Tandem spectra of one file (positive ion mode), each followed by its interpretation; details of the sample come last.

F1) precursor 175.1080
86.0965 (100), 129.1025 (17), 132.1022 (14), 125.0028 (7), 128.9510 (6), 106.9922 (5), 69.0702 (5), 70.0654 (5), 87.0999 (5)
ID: [M+H]+ of C7H14N2O3; a weak lead is 2-(carbamoylamino)-3-methylpentanoic acid, CCC(C)C(NC(N)=O)C(=O)O or something close to it. (p = 0.51). tR 110 s.
Peaks: m/z 132.1022 C6H14NO2+ | m/z 129.1025 C6H13N2O+ | m/z 86.0965 C5H12N+ | m/z 70.0654 C4H8N+ | m/z 69.0702 C5H9+
Possible structures for C7H14N2O3 [M+H]+ (probability): 40% 2-(carbamoylamino)-3-methylpentanoic acid, CCC(C)C(NC(N)=O)C(=O)O | 4% CC(C)CC(NC(N)=O)C(=O)O | 56% not listed

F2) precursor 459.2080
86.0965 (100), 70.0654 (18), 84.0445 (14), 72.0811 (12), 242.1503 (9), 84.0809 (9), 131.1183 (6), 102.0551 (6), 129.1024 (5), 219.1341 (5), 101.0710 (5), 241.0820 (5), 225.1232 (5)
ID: By mass alone: 131.1183 C6H15N2O+, 129.1024 C6H13N2O+, 102.0551 C4H8NO2+, 86.0965 C5H12N+, 84.0809 C5H10N+, 84.0445 C4H6NO+, 72.0811 C4H10N+, 70.0654 C4H8N+. Possible markers: 86.0965 (leucine or isoleucine immonium), 70.0654 (proline immonium). Formula: undetermined. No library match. tR 112 s.

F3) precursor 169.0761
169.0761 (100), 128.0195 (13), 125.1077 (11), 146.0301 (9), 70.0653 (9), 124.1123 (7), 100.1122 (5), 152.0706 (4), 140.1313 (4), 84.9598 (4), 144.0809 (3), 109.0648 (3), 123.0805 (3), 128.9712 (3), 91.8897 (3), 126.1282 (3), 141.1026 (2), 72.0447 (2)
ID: Best ion formula, uncertain: C11H9N2+. The call may need more than this one scan. tR 113 s.

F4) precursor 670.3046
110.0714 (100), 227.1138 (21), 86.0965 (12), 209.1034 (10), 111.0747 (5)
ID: By mass alone: 110.0714 C5H8N3+, 86.0965 C5H12N+. Possible markers: 110.0714 (histidine immonium). Formula: undetermined. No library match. tR 114 s.

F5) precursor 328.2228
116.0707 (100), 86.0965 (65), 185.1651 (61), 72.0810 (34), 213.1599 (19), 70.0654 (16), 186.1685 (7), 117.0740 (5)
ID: [M+H]+ of C16H29N3O4; a weak lead is Leu-Val-Pro, CC(C)CC(N)C(=O)NC(C(=O)N1CCCC1C(=O)O)C(C)C or something close to it. (p = 0.52). tR 115 s.
Peaks: m/z 213.1599 C11H21N2O2+ | m/z 185.1651 C10H21N2O+ | m/z 116.0707 C5H10NO2+ | m/z 86.0965 C5H12N+ | m/z 72.0810 C4H10N+ | m/z 70.0654 C4H8N+
Possible structures for C16H29N3O4 [M+H]+ (probability): 10% Ile-Val-Pro, CCC(C)C(N)C(=O)NC(C(=O)N1CCCC1C(=O)O)C(C)C | 8% Val-Ile-Pro, CCC(C)C(NC(=O)C(N)C(C)C)C(=O)N1CCCC1C(=O)O | 6% Leu-Val-Pro, CC(C)CC(N)C(=O)NC(C(=O)N1CCCC1C(=O)O)C(C)C | 4% Val-Leu-Pro, CC(C)CC(NC(=O)C(N)C(C)C)C(=O)N1CCCC1C(=O)O | 72% not listed

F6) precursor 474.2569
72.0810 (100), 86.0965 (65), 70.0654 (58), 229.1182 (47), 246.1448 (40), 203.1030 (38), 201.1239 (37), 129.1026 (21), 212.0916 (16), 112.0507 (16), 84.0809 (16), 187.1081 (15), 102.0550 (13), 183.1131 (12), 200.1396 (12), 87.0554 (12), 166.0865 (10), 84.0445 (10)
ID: Best ion formula, uncertain: C20H36N5O8+. (p = 0.56). tR 117 s.
Peaks: m/z 246.1448 C10H20N3O4+ | m/z 229.1182 C10H17N2O4+ | m/z 212.0916 C10H14NO4+ | m/z 203.1030 C8H15N2O4+ | m/z 201.1239 C9H17N2O3+ | m/z 200.1396 C9H18N3O2+ | m/z 187.1081 C8H15N2O3+ | m/z 183.1131 C9H15N2O2+ | m/z 166.0865 C9H12NO2+ | m/z 129.1026 C6H13N2O+ | m/z 112.0507 C4H6N3O+ | m/z 102.0550 C4H8NO2+ | m/z 87.0554 C3H7N2O+ | m/z 86.0965 C5H12N+ | m/z 84.0809 C5H10N+ | m/z 84.0445 C4H6NO+ | m/z 72.0810 C4H10N+ | m/z 70.0654 C4H8N+
Possible structures for C20H35N5O8 [M+H]+ (probability): 11% CCC(C)C(NC(=O)C(CC(N)=O)NC(=O)C(CCC(=O)O)NC(=O)C(N)C(C)C)C(=O)O (in silico) | 89% not listed

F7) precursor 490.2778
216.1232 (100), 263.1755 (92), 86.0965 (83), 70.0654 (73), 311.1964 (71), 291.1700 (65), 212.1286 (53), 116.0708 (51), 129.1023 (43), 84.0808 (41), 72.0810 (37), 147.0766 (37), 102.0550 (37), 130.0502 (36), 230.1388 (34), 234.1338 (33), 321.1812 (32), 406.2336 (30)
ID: Best ion formula, uncertain: C23H36N7O5+. This ion alone may not settle the call. (p = 0.61). tR 119 s.
Peaks: m/z 406.2336 C21H32N3O5+ | m/z 321.1812 C17H25N2O4+ | m/z 311.1964 C16H27N2O4+ | m/z 291.1700 C16H23N2O3+ | m/z 263.1755 C15H23N2O2+ | m/z 234.1338 C10H20NO5+ | m/z 230.1388 C11H20NO4+ | m/z 216.1232 C10H18NO4+ | m/z 212.1286 C11H18NO3+ | m/z 147.0766 C5H11N2O3+ | m/z 130.0502 C5H8NO3+ | m/z 129.1023 C6H13N2O+ | m/z 116.0708 C5H10NO2+ | m/z 102.0550 C4H8NO2+ | m/z 86.0965 C5H12N+ | m/z 84.0808 C5H10N+ | m/z 72.0810 C4H10N+ | m/z 70.0654 C4H8N+

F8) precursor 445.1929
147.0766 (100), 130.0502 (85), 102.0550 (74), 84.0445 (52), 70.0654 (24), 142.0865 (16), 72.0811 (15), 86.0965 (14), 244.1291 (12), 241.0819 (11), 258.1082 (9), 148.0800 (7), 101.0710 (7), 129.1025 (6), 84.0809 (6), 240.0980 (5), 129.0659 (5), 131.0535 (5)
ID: Best ion formula, uncertain: C18H29N4O9+. (p = 0.59). tR 119 s.
Peaks: m/z 258.1082 C10H16N3O5+ | m/z 244.1291 C10H18N3O4+ | m/z 241.0819 C10H13N2O5+ | m/z 240.0980 C10H14N3O4+ | m/z 147.0766 C5H11N2O3+ | m/z 142.0865 C7H12NO2+ | m/z 130.0502 C5H8NO3+ | m/z 129.1025 C6H13N2O+ | m/z 129.0659 C5H9N2O2+ | m/z 102.0550 C4H8NO2+ | m/z 101.0710 C4H9N2O+ | m/z 86.0965 C5H12N+ | m/z 84.0809 C5H10N+ | m/z 84.0445 C4H6NO+ | m/z 72.0811 C4H10N+ | m/z 70.0654 C4H8N+

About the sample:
Organism: Lactobacillus reuteri
Instrument: Q Exactive
Preparation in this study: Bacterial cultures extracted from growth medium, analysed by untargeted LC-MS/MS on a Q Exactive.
Run details: strain: G000016825 | Limosilactobacillus reuteri CF48-3A
Title: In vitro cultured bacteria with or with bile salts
